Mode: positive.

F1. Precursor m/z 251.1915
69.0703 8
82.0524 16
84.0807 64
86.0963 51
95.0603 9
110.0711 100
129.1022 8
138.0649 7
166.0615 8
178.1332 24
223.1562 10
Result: Fragments with one fitting formula: 86.0963 C5H12N+. Formula: undetermined. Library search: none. The spectrum may be mixed. Elutes at 13.7 min. Energy setting: 50.

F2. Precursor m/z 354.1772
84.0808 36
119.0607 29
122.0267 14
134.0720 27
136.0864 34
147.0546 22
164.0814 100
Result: Ion C15H24N5O5+, likely [M+H]+ of C15H23N5O5; structure open. (p = 0.74). Elutes at 13.7 min. Energy setting: 50.
Fragment ions: 164.0814: C8H10N3O+; 147.0546: C8H7N2O+; 136.0864: C7H10N3+; 134.0720: C7H8N3+; 119.0607: C7H7N2+; 84.0808: C5H10N+

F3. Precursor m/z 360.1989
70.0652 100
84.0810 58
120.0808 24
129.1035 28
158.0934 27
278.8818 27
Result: Ion C13H26N7O5+, likely [M+H]+ of C13H25N7O5; structure open. Class: Polypeptides. This scan alone may not settle the call. (p = 0.90). Elutes at 13.7 min. Energy setting: 50.
Fragment ions: 120.0808: C8H10N+; 84.0810: C5H10N+; 70.0652: C4H8N+

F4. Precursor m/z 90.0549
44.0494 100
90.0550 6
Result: [M+H]+ of C3H7NO2; best candidate, uncertain: Alanine, CC(N)C(=O)O. Class: Carboxylic acids and derivatives. (p = 0.51). Elutes at 13.7 min. Energy setting: 50.
Fragment ions: 90.0550: precursor; 44.0494: C2H6N+ loss of CH2O2
Candidates for C3H7NO2 [M+H]+, with the chance of each: 0.51 Alanine, CC(N)C(=O)O; 0.13 Sarcosine, CNCC(=O)O; 0.36 not listed

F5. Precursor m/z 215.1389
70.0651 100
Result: Likely H-Pro-Val-OH, CC(C)C(NC(=O)C1CCCN1)C(=O)O or a close isomer (C10H18N2O3, [M+H]+). Class: Carboxylic acids and derivatives. (p = 0.78). Elutes at 13.7 min. Energy setting: 50.
Fragment ions: 70.0651: C4H8N+
Candidates for C10H18N2O3 [M+H]+, with the chance of each: 0.78 H-Pro-Val-OH, CC(C)C(NC(=O)C1CCCN1)C(=O)O; 0.22 not listed

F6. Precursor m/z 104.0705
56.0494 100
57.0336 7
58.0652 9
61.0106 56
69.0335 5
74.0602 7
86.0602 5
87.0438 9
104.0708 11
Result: Ion C4H10NO2+, likely [M+H]+ of C4H9NO2; structure open. (p = 0.86). Elutes at 13.7 min. Energy setting: 50.
Fragment ions: 104.0708: precursor; 87.0438: C4H7O2+ loss of NH3; 86.0602: C4H8NO+ loss of H2O; 74.0602: C3H8NO+ loss of CH2O; 69.0335: C4H5O+ loss of H2O + NH3; 58.0652: C3H8N+ loss of CH2O2; 57.0336: C3H5O+ loss of CH5NO; 56.0494: C3H6N+ loss of CH4O2
Candidates for C4H9NO2 [M+H]+, with the chance of each: 0.11 (3-aminooxetan-3-yl)methanol, NC1(CO)COC1; 0.89 not listed

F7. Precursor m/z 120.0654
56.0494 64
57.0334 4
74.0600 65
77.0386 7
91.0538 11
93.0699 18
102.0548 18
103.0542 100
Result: Composition C4H10NO3+; not identified further. Class: Carboxylic acids and derivatives. (p = 1.00). Elutes at 13.7 min. Energy setting: 50.
Fragment ions: 102.0548: C4H8NO2+ loss of H2O; 74.0600: C3H8NO+ loss of CH2O2; 57.0334: C3H5O+ loss of CH5NO2; 56.0494: C3H6N+ loss of CH2O2 + H2O

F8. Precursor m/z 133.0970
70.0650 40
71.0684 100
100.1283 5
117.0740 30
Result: Ion C5H13N2O2+, likely [M+H]+ of C5H12N2O2; structure open. Some main peaks are unassigned, so the spectrum may be mixed. Elutes at 13.7 min. Energy setting: 50.

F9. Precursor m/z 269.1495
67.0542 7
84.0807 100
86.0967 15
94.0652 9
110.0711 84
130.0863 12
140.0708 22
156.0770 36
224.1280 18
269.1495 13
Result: Ion formula probably C13H21N2O4+. Class: Carboxylic acids and derivatives. (p = 0.79). Elutes at 13.7 min. Energy setting: 50.
Fragment ions: 269.1495: precursor; 224.1280: C12H18NO3+ loss of CH3NO; 140.0708: C7H10NO2+; 130.0863: C6H12NO2+; 94.0652: C6H8N+; 86.0967: C5H12N+; 84.0807: C5H10N+; 67.0542: C5H7+

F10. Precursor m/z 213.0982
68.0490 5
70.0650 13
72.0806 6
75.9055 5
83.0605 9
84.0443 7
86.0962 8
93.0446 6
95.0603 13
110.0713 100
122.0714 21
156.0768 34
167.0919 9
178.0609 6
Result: Likely Gly-his, NCC(=O)NC(Cc1cnc[nH]1)C(=O)O or a close isomer (C8H12N4O3, [M+H]+). Class: Carboxylic acids and derivatives. (p = 0.76). Elutes at 13.7 min. Energy setting: 50.
Fragment ions: 178.0609: C8H8N3O2+ loss of H2O + NH3; 167.0919: C7H11N4O+ loss of CH2O2; 156.0768: C6H10N3O2+ loss of C2H3NO; 122.0714: C6H8N3+ loss of C2H5NO3; 110.0713: C5H8N3+; 95.0603: C5H7N2+; 93.0446: C5H5N2+; 86.0962: C5H12N+; 84.0443: C4H6NO+; 83.0605: C4H7N2+; 72.0806: C4H10N+; 70.0650: C4H8N+; 68.0490: C4H6N+
Candidates for C8H12N4O3 [M+H]+, with the chance of each: 0.76 Gly-his, NCC(=O)NC(Cc1cnc[nH]1)C(=O)O; 0.24 not listed

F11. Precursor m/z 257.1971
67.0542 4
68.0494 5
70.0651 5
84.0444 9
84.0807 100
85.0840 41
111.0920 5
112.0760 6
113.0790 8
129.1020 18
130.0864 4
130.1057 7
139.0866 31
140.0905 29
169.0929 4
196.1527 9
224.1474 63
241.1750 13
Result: Composition C12H25N4O2+; not identified further. Class: Carboxylic acids and derivatives. This scan alone may not settle the call. (p = 0.91). Elutes at 13.7 min. Energy setting: 50.
Fragment ions: 139.0866: C7H11N2O+; 130.0864: C6H12NO2+; 129.1020: C6H13N2O+; 112.0760: C6H10NO+; 111.0920: C6H11N2+; 84.0807: C5H10N+; 84.0444: C4H6NO+; 70.0651: C4H8N+; 68.0494: C4H6N+; 67.0542: C5H7+

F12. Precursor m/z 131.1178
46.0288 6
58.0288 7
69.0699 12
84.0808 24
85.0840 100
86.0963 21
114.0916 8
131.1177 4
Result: Composition C6H15N2O+; not identified further. Some main peaks are unassigned, so the spectrum may be mixed. The spectrum may be mixed. Elutes at 13.7 min. Energy setting: 50.

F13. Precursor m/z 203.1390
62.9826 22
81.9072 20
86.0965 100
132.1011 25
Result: Ion C9H19N2O3+, likely [M+H]+ of C9H18N2O3; structure open. Class: Carboxylic acids and derivatives. (p = 0.83). Elutes at 13.7 min. Energy setting: 50.
Fragment ions: 132.1011: C6H14NO2+ loss of C3H5NO; 86.0965: C5H12N+
Candidates for C9H18N2O3 [M+H]+, with the chance of each: 0.30 Ala-Ile, CCC(C)C(NC(=O)C(C)N)C(=O)O; 0.11 Ala-Leu, CC(C)CC(NC(=O)C(C)N)C(=O)O; 0.03 Leu-ala, CC(C)CC(N)C(=O)NC(C)C(=O)O; 0.56 not listed

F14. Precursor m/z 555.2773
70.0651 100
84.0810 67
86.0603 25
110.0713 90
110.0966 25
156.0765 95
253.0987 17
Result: Fragments with one fitting formula: 156.0765 C6H10N3O2+, 110.0966 C7H12N+, 110.0713 C5H8N3+, 86.0603 C4H8NO+, 84.0810 C5H10N+, 70.0651 C4H8N+. Formula: undetermined. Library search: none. Elutes at 13.7 min. Energy setting: 50.

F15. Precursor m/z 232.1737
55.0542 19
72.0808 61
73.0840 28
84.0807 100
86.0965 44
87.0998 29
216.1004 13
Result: [M+H]+ of C11H22N2O3; a weak lead is ValylIsoleucine, CCC(C)C(NC(=O)C(N)C(C)C)C(=O)O or something close to it. Class: Carboxylic acids and derivatives. What was isolated is the M+1 isotope of that ion. (p = 0.51). Elutes at 13.7 min. Energy setting: 50.

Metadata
Organism or sample type: Escherichia coli
Instrument: Thermo Orbitrap Exploris 240
Material: culture supernatant
Dose: 4x MIC
Time: 2 h
Strain: clinical isolate
Study: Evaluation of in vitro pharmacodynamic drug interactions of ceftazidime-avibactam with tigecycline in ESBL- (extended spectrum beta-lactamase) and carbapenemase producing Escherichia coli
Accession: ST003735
